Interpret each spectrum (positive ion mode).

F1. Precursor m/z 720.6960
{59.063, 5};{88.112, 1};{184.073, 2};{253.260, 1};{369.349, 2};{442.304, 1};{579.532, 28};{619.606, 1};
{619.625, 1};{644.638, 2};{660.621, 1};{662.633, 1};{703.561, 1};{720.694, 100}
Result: Best ion formula, uncertain: C48H91NNaO+. This scan alone may not settle the call. Confidence 0.74. It comes off at 8.7 min.

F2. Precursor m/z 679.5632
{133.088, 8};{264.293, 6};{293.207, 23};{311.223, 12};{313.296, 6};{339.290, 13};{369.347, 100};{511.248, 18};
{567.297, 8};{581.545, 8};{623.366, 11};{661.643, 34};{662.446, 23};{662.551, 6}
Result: Best ion formula, uncertain: C45H75O4+. This scan alone may not settle the call. It comes off at 8.7 min.

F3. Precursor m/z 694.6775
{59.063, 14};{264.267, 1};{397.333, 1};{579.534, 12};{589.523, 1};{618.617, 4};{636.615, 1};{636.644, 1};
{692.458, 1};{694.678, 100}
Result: Likely inorganic or metal-containing ion. Confidence 0.80. It comes off at 8.7 min.

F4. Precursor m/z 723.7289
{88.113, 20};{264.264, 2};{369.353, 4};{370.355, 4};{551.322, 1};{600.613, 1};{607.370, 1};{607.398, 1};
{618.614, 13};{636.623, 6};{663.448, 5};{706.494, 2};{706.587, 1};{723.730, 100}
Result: Fragments with one fitting formula: 88.113 C5H14N+. Ranked ion formulas (unconfirmed): C46H95N2O3+ (score 0.18, explains 34%). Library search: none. It comes off at 8.7 min.

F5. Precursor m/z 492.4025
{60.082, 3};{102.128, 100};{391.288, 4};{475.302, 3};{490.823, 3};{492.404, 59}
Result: Best ion formula, uncertain: C30H54NO4+. Confidence 0.81. It comes off at 8.8 min.

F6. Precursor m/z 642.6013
{341.303, 26} C21H41O3+;{607.562, 100} C39H75O4+ loss of H2O + NH3;{625.572, 3};{642.598, 23} C39H80NO5+ (precursor)
Result: Best ion formula, uncertain: C39H80NO5+. It comes off at 8.9 min.

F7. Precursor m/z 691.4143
{301.139, 32} C16H22NaO4+;{413.263, 100} C24H38NaO4+;{691.410, 37} C40H60NaO8+ (precursor)
Result: Composition C40H60NaO8+; not identified further. This scan alone may not settle the call. Confidence 0.93. It comes off at 8.9 min.

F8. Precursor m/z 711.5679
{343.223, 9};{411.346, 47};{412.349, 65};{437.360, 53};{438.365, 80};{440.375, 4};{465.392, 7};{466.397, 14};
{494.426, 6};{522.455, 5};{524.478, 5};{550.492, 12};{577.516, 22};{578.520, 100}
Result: Best ion formula, uncertain: C47H76NaO3+. Another ion of the same compound would help confirm this. Some main peaks are unassigned, so the spectrum may be mixed. It comes off at 9.2 min.

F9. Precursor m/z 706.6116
{184.070, 5};{247.234, 4};{287.269, 5};{303.228, 8};{367.337, 62} C27H43+;{369.352, 100} C27H45+;{641.630, 3};{671.560, 36};
{671.633, 5};{680.618, 22};{688.591, 6};{688.681, 12};{689.656, 4};{689.677, 5}
Result: Lipid CE 20:4;O (C47H76O3, [M+NH4]+); chains and positions are not fixed. This scan alone may not settle the call. Confidence 0.92. It comes off at 9.3 min.

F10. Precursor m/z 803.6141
{59.063, 5};{184.072, 3};{413.264, 100} C24H38NaO4+;{743.617, 3};{785.742, 4}
Result: Best ion formula, uncertain: C50H84NaO6+. It comes off at 9.4 min.

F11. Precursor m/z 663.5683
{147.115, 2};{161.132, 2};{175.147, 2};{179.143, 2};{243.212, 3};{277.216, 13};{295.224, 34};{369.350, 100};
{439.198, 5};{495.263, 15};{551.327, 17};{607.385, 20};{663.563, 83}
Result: Ranked ion formulas (unconfirmed): C45H75O3+ (score 0.35, explains 57%). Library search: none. It comes off at 9.5 min.

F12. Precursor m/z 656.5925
{271.226, 5} C16H31O3+;{369.351, 100} C27H45+;{639.567, 11} C43H75O3+ loss of NH3;{656.591, 30} C43H78NO3+ (precursor)
Result: C43H78NO3+; most likely C43H74O3 as [M+NH4]+. No structure assigned. Likely class: Steroids and steroid derivatives. Confidence 0.76. It comes off at 9.5 min.

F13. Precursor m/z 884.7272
{549.483, 2};{573.485, 24} C37H65O4+;{575.500, 50} C37H67O4+;{587.470, 1};{599.502, 2};{601.514, 6} C39H69O4+;{611.466, 2} C39H63O5+;{613.482, 1};
{625.519, 3} C41H69O4+;{849.692, 2} C55H93O6+ loss of H2O + NH3;{867.703, 19} C55H95O7+ loss of NH3;{884.731, 100} C55H98NO7+ (precursor)
Result: Best ion formula, uncertain: C55H98NO7+. It comes off at 9.6 min.

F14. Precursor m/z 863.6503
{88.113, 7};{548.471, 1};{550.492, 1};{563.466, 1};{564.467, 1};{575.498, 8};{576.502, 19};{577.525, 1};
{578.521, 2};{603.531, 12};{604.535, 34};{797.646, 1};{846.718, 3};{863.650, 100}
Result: Best ion formula, uncertain: C53H92KO6+. It comes off at 9.8 min.

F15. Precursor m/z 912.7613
{88.113, 2};{339.287, 1};{575.503, 1};{577.514, 12} C37H69O4+;{595.474, 1};{599.500, 2} C39H67O4+;{601.515, 33} C39H69O4+;{603.530, 35} C39H71O4+;
{613.482, 3} C39H65O5+;{615.498, 1};{625.515, 4} C41H69O4+;{877.721, 2} C57H97O6+ loss of H2O + NH3;{895.734, 18} C57H99O7+ loss of NH3;{912.763, 100} C57H102NO7+ (precursor)
Result: Best ion formula, uncertain: C57H102NO7+. It comes off at 9.9 min.

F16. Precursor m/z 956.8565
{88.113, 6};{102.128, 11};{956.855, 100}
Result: Best ion formula, uncertain: C61H114NO6+. This scan alone may not settle the call. Confidence 0.86. It comes off at 10.3 min.

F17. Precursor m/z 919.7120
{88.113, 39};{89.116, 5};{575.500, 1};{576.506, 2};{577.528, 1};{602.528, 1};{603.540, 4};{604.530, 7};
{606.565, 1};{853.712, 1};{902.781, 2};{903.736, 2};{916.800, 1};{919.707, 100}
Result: Best ion formula, uncertain: C57H100KO6+. Another ion of the same compound would help confirm this. It comes off at 10.3 min.

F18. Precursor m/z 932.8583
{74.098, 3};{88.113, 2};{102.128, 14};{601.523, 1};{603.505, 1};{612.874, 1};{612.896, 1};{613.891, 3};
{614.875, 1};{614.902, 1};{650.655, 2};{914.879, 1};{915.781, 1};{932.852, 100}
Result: Fragments with one fitting formula: 102.128 C6H16N+, 88.113 C5H14N+, 74.098 C4H12N+. No formula scored well. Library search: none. It comes off at 10.4 min.

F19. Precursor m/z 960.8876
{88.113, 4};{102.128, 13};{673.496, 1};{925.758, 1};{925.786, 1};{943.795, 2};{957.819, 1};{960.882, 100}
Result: Fragments with one fitting formula: 102.128 C6H16N+, 88.113 C5H14N+. No formula scored well. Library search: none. It comes off at 10.7 min.

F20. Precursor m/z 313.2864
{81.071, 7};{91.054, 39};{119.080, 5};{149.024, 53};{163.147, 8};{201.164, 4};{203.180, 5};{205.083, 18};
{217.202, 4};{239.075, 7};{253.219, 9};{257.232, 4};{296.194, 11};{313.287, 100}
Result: Fragments with one fitting formula: 119.080 C4H11N2O2+, 91.054 C7H7+, 81.071 C6H9+. Commonly read as 91.054 (benzyl or tropylium), though other structures fit. No formula scored well. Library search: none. It comes off at 10.7 min.

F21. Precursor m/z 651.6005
{81.072, 2};{161.131, 2} C12H17+;{175.146, 1};{233.227, 1};{243.207, 1};{257.223, 1};{273.258, 1};{287.273, 1} C21H35+;
{349.307, 3};{363.324, 17} C24H43O2+;{369.354, 25} C27H45+;{375.324, 5} C25H43O2+;{633.636, 2};{651.601, 100} C45H79O2+ (precursor)
Result: Tentatively the lipid CE 18:1 (C45H78O2, [M+H]+). Confidence 0.60. It comes off at 11.0 min.

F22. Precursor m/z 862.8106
{561.519, 5};{563.527, 35};{565.496, 1};{565.551, 21} C37H73O3+;{575.500, 7};{577.513, 9};{589.548, 43};{591.568, 10} C39H75O3+;
{603.527, 7};{617.589, 1};{780.552, 2};{845.742, 1};{845.790, 7} C55H105O5+ loss of NH3;{862.799, 100}
Result: Composition C55H108NO5+; not identified further. Likely class: Glycerolipids. This scan alone may not settle the call. Confidence 0.93. It comes off at 11.1 min.

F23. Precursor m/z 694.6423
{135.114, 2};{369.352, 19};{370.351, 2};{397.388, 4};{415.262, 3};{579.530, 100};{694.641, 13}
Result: Ranked ion formulas (unconfirmed): C42H84N3O4+ (score 0.43, explains 69%). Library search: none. It comes off at 11.1 min.

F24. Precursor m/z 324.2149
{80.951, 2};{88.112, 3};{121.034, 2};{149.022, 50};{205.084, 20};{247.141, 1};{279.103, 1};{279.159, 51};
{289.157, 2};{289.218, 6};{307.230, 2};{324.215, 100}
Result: Losses from the precursor: C2H7N to 279.159. Fragments with one fitting formula: 88.112 C5H14N+. No formula scored well. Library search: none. It comes off at 11.2 min.

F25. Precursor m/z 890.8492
{547.475, 2};{575.496, 6};{577.533, 2};{589.552, 14} C39H73O3+;{591.555, 100};{593.579, 42};{603.527, 18};{605.551, 4} C39H73O4+;
{617.582, 45} C41H77O3+;{619.595, 7};{645.618, 8} C43H81O3+;{873.821, 12} C57H109O5+ loss of NH3;{873.866, 3}
Result: Best ion formula, uncertain: C57H112NO5+. Confidence 0.56. It comes off at 11.3 min.

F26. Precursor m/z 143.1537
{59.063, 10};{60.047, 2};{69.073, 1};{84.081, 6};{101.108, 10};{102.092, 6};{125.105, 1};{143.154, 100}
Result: C8H19N2+; most likely C8H18N2 as [M+H]+. No structure assigned. It comes off at 11.4 min.

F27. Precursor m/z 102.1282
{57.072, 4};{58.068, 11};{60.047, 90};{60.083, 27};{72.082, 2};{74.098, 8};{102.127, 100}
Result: Best ion formula, uncertain: C6H16N+. Some main peaks are unassigned, so the spectrum may be mixed. It comes off at 11.4 min.

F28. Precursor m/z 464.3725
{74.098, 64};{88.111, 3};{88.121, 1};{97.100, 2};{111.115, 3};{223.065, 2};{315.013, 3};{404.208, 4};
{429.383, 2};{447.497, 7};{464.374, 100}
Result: Best ion formula, uncertain: C28H50NO4+. This scan alone may not settle the call. It comes off at 11.4 min.

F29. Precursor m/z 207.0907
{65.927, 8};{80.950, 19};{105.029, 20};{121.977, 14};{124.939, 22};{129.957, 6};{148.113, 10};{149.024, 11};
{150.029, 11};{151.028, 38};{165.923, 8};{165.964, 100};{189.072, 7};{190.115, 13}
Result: Likely calcium adduct ion: CaC8H18NONa+. Confidence 0.67. It comes off at 11.6 min.

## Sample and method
Source: Homo sapiens
Sample: material: serum; method: positive mode QTOF; clinical group: fatty liver disease (NAFLD); time: baseline; treatment: subcutaneous leptin
Data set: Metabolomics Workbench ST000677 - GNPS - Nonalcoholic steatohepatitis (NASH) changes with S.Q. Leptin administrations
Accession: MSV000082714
